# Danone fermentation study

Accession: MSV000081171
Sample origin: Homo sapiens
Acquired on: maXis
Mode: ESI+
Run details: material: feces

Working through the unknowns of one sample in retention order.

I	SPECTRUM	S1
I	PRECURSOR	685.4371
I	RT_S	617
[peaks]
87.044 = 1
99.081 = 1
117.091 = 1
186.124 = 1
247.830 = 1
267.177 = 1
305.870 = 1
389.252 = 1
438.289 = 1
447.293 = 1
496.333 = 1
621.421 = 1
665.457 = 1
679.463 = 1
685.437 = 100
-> Neutral losses: CH2O2 + H2O to 621.421. Ion formula probably C42H63NaO4P+. Another ion of the same compound would help confirm this.

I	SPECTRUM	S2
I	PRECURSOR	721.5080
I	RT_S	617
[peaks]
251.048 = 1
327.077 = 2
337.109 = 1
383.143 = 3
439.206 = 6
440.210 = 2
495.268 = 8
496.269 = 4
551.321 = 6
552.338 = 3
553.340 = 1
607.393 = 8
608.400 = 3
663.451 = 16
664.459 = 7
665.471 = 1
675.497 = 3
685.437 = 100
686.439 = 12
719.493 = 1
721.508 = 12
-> Ion formula probably C44H70N2O4P+. Another ion of the same compound would help confirm this. Some main peaks are unassigned, so the spectrum may be mixed.

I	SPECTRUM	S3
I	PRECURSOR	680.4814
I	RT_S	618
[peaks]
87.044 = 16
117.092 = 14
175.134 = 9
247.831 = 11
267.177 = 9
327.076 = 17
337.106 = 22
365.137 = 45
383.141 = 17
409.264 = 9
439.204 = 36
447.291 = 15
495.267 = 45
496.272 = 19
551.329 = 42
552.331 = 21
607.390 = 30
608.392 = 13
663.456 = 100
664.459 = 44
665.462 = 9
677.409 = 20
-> Neutral losses: NH3 to 663.456. Likely Tris(2,4-di-tert-butylphenyl)phosphate, CC(C)(C)c1ccc(OP(=O)(Oc2ccc(C(C)(C)C)cc2C(C)(C)C)Oc2ccc(C(C)(C)C)cc2C(C)(C)C)c(C(C)(C)C)c1 (C42H63O4P, [M+NH4]+). Likely class: Organic phosphoric acids and derivatives. A better scan would help confirm this. (p = 0.74).
Chance of each structure for C42H63O4P [M+NH4]+: 74% Tris(2,4-di-tert-butylphenyl)phosphate, CC(C)(C)c1ccc(OP(=O)(Oc2ccc(C(C)(C)C)cc2C(C)(C)C)Oc2ccc(C(C)(C)C)cc2C(C)(C)C)c(C(C)(C)C)c1; 26% other

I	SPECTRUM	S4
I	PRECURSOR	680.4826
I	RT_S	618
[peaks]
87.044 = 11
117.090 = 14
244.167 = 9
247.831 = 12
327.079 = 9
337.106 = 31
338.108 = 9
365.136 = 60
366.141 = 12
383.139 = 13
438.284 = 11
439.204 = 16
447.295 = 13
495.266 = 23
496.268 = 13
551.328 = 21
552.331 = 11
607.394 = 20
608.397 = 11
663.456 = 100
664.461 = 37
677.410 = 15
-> Neutral losses: NH3 to 663.456. Likely Tris(2,4-di-tert-butylphenyl)phosphate, CC(C)(C)c1ccc(OP(=O)(Oc2ccc(C(C)(C)C)cc2C(C)(C)C)Oc2ccc(C(C)(C)C)cc2C(C)(C)C)c(C(C)(C)C)c1 (C42H63O4P, [M+NH4]+). Likely class: Organic phosphoric acids and derivatives. (p = 0.77).
Chance of each structure for C42H63O4P [M+NH4]+: 77% Tris(2,4-di-tert-butylphenyl)phosphate, CC(C)(C)c1ccc(OP(=O)(Oc2ccc(C(C)(C)C)cc2C(C)(C)C)Oc2ccc(C(C)(C)C)cc2C(C)(C)C)c(C(C)(C)C)c1; 23% other

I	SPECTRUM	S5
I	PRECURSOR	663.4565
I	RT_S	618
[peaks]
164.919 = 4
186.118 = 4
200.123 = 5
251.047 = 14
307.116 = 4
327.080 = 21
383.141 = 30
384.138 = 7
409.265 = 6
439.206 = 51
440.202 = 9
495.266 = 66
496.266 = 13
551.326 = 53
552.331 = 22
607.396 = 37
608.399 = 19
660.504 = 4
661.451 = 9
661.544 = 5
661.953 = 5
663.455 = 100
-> Neutral losses: C4H8 to 607.396. Likely Tris(2,4-di-tert-butylphenyl)phosphate, CC(C)(C)c1ccc(OP(=O)(Oc2ccc(C(C)(C)C)cc2C(C)(C)C)Oc2ccc(C(C)(C)C)cc2C(C)(C)C)c(C(C)(C)C)c1 (C42H63O4P, [M+H]+). Likely class: Organic phosphoric acids and derivatives. (p = 0.81).
Chance of each structure for C42H63O4P [M+H]+: 81% Tris(2,4-di-tert-butylphenyl)phosphate, CC(C)(C)c1ccc(OP(=O)(Oc2ccc(C(C)(C)C)cc2C(C)(C)C)Oc2ccc(C(C)(C)C)cc2C(C)(C)C)c(C(C)(C)C)c1; 19% other

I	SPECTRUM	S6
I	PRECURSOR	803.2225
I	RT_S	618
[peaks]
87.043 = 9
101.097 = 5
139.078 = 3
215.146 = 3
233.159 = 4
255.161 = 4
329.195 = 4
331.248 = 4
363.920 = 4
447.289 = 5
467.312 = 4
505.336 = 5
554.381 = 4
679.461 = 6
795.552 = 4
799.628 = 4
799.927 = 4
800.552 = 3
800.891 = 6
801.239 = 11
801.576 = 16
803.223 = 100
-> Low-mass fragments fit 101.097 C6H13O+, 87.043 C4H7O2+. Formula: undetermined. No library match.

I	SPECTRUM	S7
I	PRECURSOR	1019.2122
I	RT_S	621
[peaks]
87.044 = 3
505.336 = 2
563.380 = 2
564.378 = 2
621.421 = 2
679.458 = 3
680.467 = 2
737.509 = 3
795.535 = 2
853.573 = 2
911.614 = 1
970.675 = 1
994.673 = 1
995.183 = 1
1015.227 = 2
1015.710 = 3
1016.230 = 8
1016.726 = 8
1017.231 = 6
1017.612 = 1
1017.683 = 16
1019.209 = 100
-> Low-mass fragments fit 87.044 C4H7O2+. Formula: undetermined. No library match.

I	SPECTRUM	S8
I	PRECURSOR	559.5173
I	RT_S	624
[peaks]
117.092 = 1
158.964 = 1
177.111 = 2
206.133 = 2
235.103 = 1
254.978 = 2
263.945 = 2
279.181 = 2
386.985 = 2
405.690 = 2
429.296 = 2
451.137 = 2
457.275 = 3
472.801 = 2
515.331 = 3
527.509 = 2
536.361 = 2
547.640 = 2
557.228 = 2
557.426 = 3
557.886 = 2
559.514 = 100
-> Composition C34H68N2NaO2+; not identified further. Another ion of the same compound would help confirm this.

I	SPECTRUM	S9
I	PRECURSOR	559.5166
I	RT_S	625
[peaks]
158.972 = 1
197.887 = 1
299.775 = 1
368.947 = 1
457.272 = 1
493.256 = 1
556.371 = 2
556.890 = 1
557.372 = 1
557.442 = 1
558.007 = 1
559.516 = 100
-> Composition C34H68N2NaO2+; not identified further. Another ion of the same compound would help confirm this.

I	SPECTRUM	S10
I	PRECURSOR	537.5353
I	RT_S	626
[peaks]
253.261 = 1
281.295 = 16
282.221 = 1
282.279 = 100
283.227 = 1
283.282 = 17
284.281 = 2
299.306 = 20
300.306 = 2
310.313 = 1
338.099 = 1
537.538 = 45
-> [M+H]+ of C34H68N2O2; a weak lead is N-[2-(hexadecanoylamino)ethyl]hexadecanamide, CCCCCCCCCCCCCCCC(=O)NCCNC(=O)CCCCCCCCCCCCCCC or something close to it. Likely class: Fatty Acyls. (p = 0.68).
Chance of each structure for C34H68N2O2 [M+H]+: 68% N-[2-(hexadecanoylamino)ethyl]hexadecanamide, CCCCCCCCCCCCCCCC(=O)NCCNC(=O)CCCCCCCCCCCCCCC; 32% other

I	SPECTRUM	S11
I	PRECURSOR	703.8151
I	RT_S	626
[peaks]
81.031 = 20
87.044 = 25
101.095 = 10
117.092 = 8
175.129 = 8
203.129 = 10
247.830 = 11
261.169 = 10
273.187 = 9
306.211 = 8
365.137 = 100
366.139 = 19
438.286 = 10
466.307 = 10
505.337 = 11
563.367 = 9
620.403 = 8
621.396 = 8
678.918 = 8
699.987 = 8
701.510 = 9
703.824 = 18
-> Low-mass fragments fit 117.092 C6H13O2+, 87.044 C4H7O2+. Formula: undetermined. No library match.

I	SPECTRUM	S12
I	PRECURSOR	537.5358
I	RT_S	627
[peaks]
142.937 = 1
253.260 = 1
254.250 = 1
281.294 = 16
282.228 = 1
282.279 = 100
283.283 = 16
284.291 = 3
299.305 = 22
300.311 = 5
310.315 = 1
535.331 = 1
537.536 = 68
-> [M+H]+ of C34H68N2O2; a weak lead is N-[2-(hexadecanoylamino)ethyl]hexadecanamide, CCCCCCCCCCCCCCCC(=O)NCCNC(=O)CCCCCCCCCCCCCCC or something close to it. Likely class: Fatty Acyls. (p = 0.68).
Chance of each structure for C34H68N2O2 [M+H]+: 68% N-[2-(hexadecanoylamino)ethyl]hexadecanamide, CCCCCCCCCCCCCCCC(=O)NCCNC(=O)CCCCCCCCCCCCCCC; 32% other

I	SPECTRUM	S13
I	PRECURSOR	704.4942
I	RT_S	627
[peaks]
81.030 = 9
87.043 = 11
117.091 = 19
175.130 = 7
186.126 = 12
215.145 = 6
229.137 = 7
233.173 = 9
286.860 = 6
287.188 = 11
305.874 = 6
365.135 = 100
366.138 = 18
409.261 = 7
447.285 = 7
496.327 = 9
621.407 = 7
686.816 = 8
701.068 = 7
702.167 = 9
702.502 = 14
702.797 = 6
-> Low-mass fragments fit 117.091 C6H13O2+, 87.043 C4H7O2+. Formula: undetermined. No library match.

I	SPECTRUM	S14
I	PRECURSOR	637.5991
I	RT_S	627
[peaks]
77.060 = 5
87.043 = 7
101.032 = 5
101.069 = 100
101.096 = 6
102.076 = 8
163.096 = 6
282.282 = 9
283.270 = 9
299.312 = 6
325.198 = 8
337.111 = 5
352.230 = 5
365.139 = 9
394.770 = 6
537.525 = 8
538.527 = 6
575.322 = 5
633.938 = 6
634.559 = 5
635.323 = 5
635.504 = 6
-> Likely inorganic or metal-containing ion. A better scan would help confirm this. (p = 0.77)

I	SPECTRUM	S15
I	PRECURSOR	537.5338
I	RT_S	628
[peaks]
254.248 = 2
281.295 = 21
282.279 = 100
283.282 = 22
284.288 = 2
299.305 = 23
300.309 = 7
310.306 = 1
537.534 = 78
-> [M+H]+ of C34H68N2O2; a weak lead is N-[2-(hexadecanoylamino)ethyl]hexadecanamide, CCCCCCCCCCCCCCCC(=O)NCCNC(=O)CCCCCCCCCCCCCCC or something close to it. Likely class: Fatty Acyls. (p = 0.68).
Chance of each structure for C34H68N2O2 [M+H]+: 68% N-[2-(hexadecanoylamino)ethyl]hexadecanamide, CCCCCCCCCCCCCCCC(=O)NCCNC(=O)CCCCCCCCCCCCCCC; 32% other

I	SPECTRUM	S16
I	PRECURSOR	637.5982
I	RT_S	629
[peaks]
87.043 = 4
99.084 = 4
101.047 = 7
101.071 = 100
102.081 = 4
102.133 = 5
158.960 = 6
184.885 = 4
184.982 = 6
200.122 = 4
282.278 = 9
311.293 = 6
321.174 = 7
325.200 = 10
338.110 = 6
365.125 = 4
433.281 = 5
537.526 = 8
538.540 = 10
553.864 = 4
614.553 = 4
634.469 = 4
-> Likely inorganic or metal-containing ion. A better scan would help confirm this. (p = 0.76)

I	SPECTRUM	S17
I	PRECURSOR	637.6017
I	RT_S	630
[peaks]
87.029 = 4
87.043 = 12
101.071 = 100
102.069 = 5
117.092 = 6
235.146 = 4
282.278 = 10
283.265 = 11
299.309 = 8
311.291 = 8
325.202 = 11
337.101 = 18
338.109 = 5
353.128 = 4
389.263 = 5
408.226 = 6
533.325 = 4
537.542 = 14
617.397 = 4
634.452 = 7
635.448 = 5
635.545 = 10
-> Likely inorganic or metal-containing ion. A better scan would help confirm this. (p = 0.74)

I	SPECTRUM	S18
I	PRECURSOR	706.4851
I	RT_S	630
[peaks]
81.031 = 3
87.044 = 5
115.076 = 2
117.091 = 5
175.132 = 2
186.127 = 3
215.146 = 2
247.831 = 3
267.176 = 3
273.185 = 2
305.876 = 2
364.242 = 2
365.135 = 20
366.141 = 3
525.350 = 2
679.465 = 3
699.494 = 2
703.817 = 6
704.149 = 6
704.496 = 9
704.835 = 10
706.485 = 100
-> Low-mass fragments fit 115.076 C6H11O2+, 87.044 C4H7O2+. Formula: undetermined. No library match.

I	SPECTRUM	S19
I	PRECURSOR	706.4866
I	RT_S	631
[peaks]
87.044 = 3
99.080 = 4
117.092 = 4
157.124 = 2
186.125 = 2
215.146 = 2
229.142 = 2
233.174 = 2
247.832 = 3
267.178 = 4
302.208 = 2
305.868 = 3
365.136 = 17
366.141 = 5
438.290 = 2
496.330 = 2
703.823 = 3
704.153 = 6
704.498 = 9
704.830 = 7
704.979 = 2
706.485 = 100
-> Low-mass fragments fit 117.092 C6H13O2+, 87.044 C4H7O2+. Formula: undetermined. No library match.

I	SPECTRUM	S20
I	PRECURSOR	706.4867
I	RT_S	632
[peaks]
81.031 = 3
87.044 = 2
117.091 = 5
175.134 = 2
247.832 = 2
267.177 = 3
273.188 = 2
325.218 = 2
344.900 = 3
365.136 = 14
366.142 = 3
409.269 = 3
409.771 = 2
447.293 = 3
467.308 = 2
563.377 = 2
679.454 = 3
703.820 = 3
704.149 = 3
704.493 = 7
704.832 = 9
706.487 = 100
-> Low-mass fragments fit 87.044 C4H7O2+. Formula: undetermined. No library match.

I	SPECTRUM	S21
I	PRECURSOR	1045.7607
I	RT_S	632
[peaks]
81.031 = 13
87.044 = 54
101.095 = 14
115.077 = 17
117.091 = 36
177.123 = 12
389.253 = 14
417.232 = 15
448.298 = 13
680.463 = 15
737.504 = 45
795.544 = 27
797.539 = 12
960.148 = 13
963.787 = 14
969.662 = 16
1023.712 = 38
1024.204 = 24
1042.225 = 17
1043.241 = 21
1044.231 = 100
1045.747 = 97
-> Low-mass fragments fit 117.091 C6H13O2+, 87.044 C4H7O2+. Formula: undetermined. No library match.

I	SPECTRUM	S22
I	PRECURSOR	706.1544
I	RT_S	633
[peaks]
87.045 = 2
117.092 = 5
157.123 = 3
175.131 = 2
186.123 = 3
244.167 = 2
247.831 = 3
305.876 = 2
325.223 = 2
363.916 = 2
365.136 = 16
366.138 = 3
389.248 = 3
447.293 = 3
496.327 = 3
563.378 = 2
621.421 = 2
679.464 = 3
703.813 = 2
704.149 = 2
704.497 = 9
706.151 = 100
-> Low-mass fragments fit 157.123 C9H17O2+, 117.092 C6H13O2+. Formula: undetermined. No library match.
